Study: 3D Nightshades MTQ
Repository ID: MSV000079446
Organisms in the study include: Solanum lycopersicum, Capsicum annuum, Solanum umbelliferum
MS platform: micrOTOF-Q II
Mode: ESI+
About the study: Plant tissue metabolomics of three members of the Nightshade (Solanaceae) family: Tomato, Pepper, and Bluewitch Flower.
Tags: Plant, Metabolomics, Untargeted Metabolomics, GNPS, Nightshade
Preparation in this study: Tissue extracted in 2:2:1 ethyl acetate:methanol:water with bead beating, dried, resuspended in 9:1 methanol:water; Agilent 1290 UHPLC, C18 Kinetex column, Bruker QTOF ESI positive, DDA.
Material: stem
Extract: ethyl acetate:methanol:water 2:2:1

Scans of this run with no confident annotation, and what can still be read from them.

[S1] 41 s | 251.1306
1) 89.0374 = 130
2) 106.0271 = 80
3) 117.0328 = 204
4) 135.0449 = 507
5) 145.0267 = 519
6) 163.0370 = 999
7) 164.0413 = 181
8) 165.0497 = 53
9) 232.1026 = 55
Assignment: Ion C14H19O4+, likely [M+H]+ of C14H18O4; structure open. Much of the strong signal is not assigned to this ion.

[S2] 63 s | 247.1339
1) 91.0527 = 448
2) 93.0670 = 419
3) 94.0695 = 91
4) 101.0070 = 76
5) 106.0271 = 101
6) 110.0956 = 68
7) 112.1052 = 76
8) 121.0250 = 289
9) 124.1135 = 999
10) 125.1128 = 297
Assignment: Ion formula C15H19O3+; adduct and structure open. This ion alone may not settle the call. Much of the strong signal is not assigned to this ion.

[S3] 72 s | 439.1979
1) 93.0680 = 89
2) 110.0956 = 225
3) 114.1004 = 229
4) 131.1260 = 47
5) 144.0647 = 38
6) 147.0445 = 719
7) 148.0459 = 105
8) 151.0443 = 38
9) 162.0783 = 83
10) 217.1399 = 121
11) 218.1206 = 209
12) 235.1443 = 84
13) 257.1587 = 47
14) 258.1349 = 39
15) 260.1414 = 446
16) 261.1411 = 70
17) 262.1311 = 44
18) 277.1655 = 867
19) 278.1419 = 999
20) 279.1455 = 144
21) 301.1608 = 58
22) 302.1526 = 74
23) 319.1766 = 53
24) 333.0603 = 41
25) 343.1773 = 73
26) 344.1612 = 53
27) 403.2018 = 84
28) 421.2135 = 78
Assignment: Ion C23H27N4O5+, likely [M+H]+ of C23H26N4O5; structure open.
Peak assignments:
  344.1612 C18H22N3O4+ (C5H5NO lost)
  343.1773 C18H23N4O3+ (C5H4O2 lost)
  319.1766 C16H23N4O3+
  277.1655 C14H21N4O2+
  261.1411 C18H17N2+
  257.1587 C11H21N4O3+
  235.1443 C13H19N2O2+
  147.0445 C9H7O2+
  110.0956 C7H12N+
  93.0680 C7H9+

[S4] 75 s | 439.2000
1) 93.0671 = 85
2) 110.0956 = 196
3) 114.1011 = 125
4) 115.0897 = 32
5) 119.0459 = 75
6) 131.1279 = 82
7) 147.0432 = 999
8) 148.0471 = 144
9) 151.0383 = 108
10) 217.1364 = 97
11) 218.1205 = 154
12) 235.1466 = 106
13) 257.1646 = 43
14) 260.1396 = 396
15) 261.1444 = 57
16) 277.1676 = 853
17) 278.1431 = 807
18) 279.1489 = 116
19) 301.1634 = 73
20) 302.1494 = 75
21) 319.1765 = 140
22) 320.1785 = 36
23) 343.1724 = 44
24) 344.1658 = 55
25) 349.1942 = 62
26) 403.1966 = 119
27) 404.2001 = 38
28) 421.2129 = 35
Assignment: Ion C23H27N4O5+, likely [M+H]+ of C23H26N4O5; structure open.
Peak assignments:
  349.1942 C22H25N2O2+ (CH2N2O3 lost)
  319.1765 C16H23N4O3+
  302.1494 C16H20N3O3+
  260.1396 C14H18N3O2+
  257.1646 C16H21N2O+
  151.0383 C8H7O3+
  147.0432 C9H7O2+
  131.1279 C5H15N4+
  119.0459 C3H7N2O3+
  114.1011 C5H12N3+
  110.0956 C7H12N+
  93.0671 C2H9N2O2+

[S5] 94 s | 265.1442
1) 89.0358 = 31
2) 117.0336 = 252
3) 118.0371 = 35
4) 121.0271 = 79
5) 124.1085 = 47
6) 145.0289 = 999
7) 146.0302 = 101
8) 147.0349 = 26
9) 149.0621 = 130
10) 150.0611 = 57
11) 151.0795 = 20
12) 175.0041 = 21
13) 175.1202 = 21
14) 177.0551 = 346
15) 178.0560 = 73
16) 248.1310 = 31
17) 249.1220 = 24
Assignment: Ion C15H21O4+, likely [M+H]+ of C15H20O4; structure open. Class: Cinnamic acids and derivatives. This scan alone may not settle the call.
Structure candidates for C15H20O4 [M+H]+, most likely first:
  COc1cc(C=CC(=O)OCCC(C)C)ccc1O 6%
  pentyl 3-(4-hydroxy-3-methoxyphenyl)prop-2-enoate, CCCCCOC(=O)C=Cc1ccc(O)c(OC)c1 4%
  CCC(C)COC(=O)C=Cc1ccc(O)c(OC)c1 3%
  none of these 87%
Peak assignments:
  177.0551 C10H9O3+ (C5H12O lost)
  145.0289 C9H5O2+
  121.0271 C7H5O2+
  117.0336 C8H5O+
